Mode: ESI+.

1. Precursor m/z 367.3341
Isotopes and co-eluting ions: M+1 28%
strong (>30%): 145.101 [C11H13+] 159.117 [C12H15+] 199.150 367.335 [C27H43+ precursor]
medium (5-30%): 81.070 [C6H9+] 91.054 [C7H7+] 93.069 [C7H9+] 95.084 [C7H11+] 105.071 [C8H9+] 117.069 [C9H9+] 119.085 [C9H11+] 129.070 [C10H9+] 131.085 [C10H11+] 133.102 [C10H13+] 143.085 [C11H11+] 144.092 147.116 [C11H15+] 149.133 [C11H17+] 160.100 161.132 [C12H17+] 185.133 [C14H17+] 213.165 [C16H21+] 215.176 [C16H23+] 215.185 247.238 [C18H31+] 255.207 [C19H27+] 289.185 299.275 [C22H35+]
Interpretation: Ion formula probably C27H43+. Possibly formed in the source. Retention time: 14.1 min. Collision energy 15.

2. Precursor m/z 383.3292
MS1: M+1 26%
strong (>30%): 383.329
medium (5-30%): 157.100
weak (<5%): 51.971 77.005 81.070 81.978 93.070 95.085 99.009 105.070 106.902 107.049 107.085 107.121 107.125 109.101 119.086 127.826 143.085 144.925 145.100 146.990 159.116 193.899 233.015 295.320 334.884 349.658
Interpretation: Ion formula C27H43O+; adduct and structure open. This scan alone may not settle the call. Retention time: 14.5 min. Collision energy 15.

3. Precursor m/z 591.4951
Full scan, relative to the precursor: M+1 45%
strong (>30%): 591.495 [C37H67O5+ precursor]
medium (5-30%): 95.086 [C7H11+] 109.099 [C8H13+] 134.083 149.106 173.131 [C13H17+] 279.231 [C18H31O2+] 314.277 367.331 367.339 383.328 385.346 [C27H45O+] 576.104
weak (<5%): 69.070 [C5H9+] 128.063 131.087 [C10H11+] 133.102 [C10H13+] 147.118 149.131 [C11H17+] 163.111 [C11H15O+] 183.133 183.138 [C11H19O2+] 233.230 251.049 368.336 549.391 575.087 575.100
Interpretation: Ion formula probably C37H67O5+. Retention time: 13.9 min. Collision energy 15.

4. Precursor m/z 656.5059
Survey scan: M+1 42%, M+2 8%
strong (>30%): 383.241 [C21H35O6+] 467.371 [C28H51O5+]
medium (5-30%): 109.101 [C8H13+] 155.107 [C9H15O2+] 384.243 468.375 469.381 656.507 [C37H70NO8+ precursor]
Interpretation: Ion formula probably C37H70NO8+. Retention time: 14.3 min. Collision energy 15.

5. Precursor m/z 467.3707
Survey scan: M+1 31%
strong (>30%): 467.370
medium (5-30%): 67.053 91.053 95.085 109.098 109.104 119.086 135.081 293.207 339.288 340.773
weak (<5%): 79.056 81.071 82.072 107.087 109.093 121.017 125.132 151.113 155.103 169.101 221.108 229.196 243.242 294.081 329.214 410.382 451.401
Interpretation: Small ions: 125.132 C9H17+, 107.087 C8H11+, 81.071 C6H9+. Retention time: 13.7 min. Collision energy 15.

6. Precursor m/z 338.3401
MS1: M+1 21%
strong (>30%): 71.085 [C5H11+] 72.080 [C4H10N+] 77.039 [C6H5+] 81.068 [C6H9+] 93.070 [C7H9+] 149.132 [C11H17+] 156.140 161.133 [C12H17+] 187.113 211.122 225.752 228.108 300.105 303.304 [C22H39+] 305.170 328.790 338.344 [C22H44NO+ precursor]
medium (5-30%): 99.082 [C6H11O+] 100.077 [C5H10NO+] 107.049 113.096 [C7H13O+] 128.144 [C8H18N+] 131.083 133.100 [C10H13+] 156.175 [C10H22N+] 212.917 222.103 268.131
Interpretation: Ion formula probably C22H44NO+. This spectrum alone may not be enough to confirm it. Retention time: 13.8 min. Collision energy 15.

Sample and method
Instrument: Waters SYNAPT G2-S
